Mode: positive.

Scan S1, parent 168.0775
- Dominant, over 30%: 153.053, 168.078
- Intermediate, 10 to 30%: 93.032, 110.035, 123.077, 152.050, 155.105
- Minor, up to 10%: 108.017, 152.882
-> Tentative composition C7H10N3O2+. Observed at 5.0 min.
Annotated peaks: 168.078 precursor | 153.053 C6H7N3O2+• | 110.035 C4H4N3O+ | 93.032 C4H3N3+•

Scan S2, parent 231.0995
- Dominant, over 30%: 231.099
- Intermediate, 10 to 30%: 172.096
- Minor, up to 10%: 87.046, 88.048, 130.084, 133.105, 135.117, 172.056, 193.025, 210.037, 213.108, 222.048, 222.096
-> Composition C12H16NaO3+; not identified further. This ion alone may not settle the call. Observed at 5.0 min.

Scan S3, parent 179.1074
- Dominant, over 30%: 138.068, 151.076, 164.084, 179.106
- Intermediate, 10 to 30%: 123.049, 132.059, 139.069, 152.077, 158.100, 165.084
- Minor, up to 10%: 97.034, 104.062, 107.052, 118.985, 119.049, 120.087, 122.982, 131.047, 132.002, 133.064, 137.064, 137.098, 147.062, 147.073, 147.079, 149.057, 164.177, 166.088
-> Ion C11H15O2+, likely [M+H]+ of C11H14O2; structure open. A better scan would help confirm this. Observed at 5.0 min.
Candidates for C11H14O2 [M+H]+, with the chance of each: Methyl eugenol, C=CCc1ccc(OC)c(OC)c1 (21%) | 2-cyclopropyl-1,3-dimethoxybenzene, COc1cccc(OC)c1C1CC1 (7%) | 3-(3,5-dimethoxyphenyl)-1-propene, C=CCc1cc(OC)cc(OC)c1 (6%) | 3-methyleugenol, C=CCc1ccc(O)c(OC)c1C (4%) | other (62%)
Annotated peaks: 179.106 precursor | 164.084 C10H12O2+• | 151.076 C9H11O2+ | 138.068 C8H10O2+• | 119.049 C8H7O+

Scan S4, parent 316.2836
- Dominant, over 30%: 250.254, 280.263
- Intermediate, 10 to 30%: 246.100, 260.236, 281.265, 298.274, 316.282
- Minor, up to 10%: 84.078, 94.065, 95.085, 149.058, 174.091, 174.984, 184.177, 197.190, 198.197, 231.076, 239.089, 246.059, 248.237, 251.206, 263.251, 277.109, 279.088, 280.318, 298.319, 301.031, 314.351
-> Tentative composition C18H38NO3+. Observed at 5.0 min.
Annotated peaks: 316.282 precursor | 298.274 C18H36NO2+ | 280.263 C18H34NO+ | 250.254 C17H32N+ | 248.237 C17H30N+ | 197.190 C13H25O+ | 95.085 C7H11+ | 94.065 C6H8N+

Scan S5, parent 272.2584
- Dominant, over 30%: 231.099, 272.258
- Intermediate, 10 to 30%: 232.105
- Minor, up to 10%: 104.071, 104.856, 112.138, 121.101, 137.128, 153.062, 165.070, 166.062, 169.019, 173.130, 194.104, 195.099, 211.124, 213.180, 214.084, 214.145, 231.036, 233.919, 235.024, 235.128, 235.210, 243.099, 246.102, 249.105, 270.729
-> Tentative composition C16H34NO2+. Observed at 5.0 min.

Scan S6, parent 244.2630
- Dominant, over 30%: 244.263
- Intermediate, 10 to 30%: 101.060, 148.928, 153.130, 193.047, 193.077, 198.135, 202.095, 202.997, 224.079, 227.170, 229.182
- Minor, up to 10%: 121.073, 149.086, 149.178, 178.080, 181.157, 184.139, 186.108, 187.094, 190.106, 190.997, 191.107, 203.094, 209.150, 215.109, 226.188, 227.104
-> Tentative composition C15H34NO+. A better scan would help confirm this. Some main peaks are unassigned, so the spectrum may be mixed. Observed at 5.0 min.

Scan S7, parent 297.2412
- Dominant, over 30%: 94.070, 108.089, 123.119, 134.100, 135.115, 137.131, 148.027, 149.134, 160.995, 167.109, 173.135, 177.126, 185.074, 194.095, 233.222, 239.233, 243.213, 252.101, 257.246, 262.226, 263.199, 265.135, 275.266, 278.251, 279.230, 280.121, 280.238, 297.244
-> Tentative composition C18H33O3+. A better scan would help confirm this. Some main peaks are unassigned, so the spectrum may be mixed. Observed at 5.1 min.

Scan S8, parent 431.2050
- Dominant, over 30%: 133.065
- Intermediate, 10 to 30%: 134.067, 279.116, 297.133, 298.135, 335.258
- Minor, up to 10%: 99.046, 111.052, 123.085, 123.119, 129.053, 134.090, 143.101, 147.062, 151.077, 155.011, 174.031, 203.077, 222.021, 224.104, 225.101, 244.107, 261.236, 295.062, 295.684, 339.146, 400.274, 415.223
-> Tentative composition C24H31O7+. A better scan would help confirm this. Observed at 5.1 min.
Annotated peaks: 297.133 C15H21O6+ | 133.065 C9H9O+

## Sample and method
Species: Homo sapiens
Acquired on: maXis
Preparation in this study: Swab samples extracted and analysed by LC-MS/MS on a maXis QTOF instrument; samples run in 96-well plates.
This injection: material: skin of right hand
Project: Amazon skin and environmental samples
Repository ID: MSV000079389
